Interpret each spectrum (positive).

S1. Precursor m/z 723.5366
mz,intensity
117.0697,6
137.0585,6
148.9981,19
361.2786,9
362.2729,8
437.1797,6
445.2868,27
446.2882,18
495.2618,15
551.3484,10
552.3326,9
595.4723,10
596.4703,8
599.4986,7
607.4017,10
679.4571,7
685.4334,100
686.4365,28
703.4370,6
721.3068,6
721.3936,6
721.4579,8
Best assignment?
Best ion formula, uncertain: C40H76NaO9+. Another ion of the same compound would help confirm this. Some main peaks are unassigned, so the spectrum may be mixed. Observed at 906 s.

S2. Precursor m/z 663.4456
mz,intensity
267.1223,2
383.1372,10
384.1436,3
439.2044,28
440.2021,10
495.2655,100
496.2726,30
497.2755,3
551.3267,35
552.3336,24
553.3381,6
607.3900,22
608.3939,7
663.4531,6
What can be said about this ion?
[M+H]+ of C42H63O4P, probably Tris(2,4-di-tert-butylphenyl)phosphate, CC(C)(C)c1ccc(OP(=O)(Oc2ccc(C(C)(C)C)cc2C(C)(C)C)Oc2ccc(C(C)(C)C)cc2C(C)(C)C)c(C(C)(C)C)c1. Likely class: Organic phosphoric acids and derivatives. Observed at 940 s.
Peak formulas, by exact mass: 383.1372 = C22H24O4P+; 439.2044 = C26H32O4P+; 495.2655 = C30H40O4P+ loss of C12H24; 551.3267 = C34H48O4P+ loss of C8H16; 607.3900 = C38H56O4P+ loss of C4H8; 663.4531 = C42H64O4P+ (precursor)
Structure candidates for C42H63O4P [M+H]+, most likely first: Tris(2,4-di-tert-butylphenyl)phosphate, CC(C)(C)c1ccc(OP(=O)(Oc2ccc(C(C)(C)C)cc2C(C)(C)C)Oc2ccc(C(C)(C)C)cc2C(C)(C)C)c(C(C)(C)C)c1 84%; other 16%

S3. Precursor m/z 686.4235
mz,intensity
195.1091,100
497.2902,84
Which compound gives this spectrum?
Best ion formula, uncertain: C44H57NNaO4+. Another ion of the same compound would help confirm this. Observed at 989 s.

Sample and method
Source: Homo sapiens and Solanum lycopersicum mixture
MS platform: maXis
Preparation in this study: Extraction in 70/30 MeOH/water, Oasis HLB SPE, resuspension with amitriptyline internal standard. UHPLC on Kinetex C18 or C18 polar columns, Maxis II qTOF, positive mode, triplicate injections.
Extract: 70/30 methanol/water, SPE Oasis HLB
Serum percent: 25
Material: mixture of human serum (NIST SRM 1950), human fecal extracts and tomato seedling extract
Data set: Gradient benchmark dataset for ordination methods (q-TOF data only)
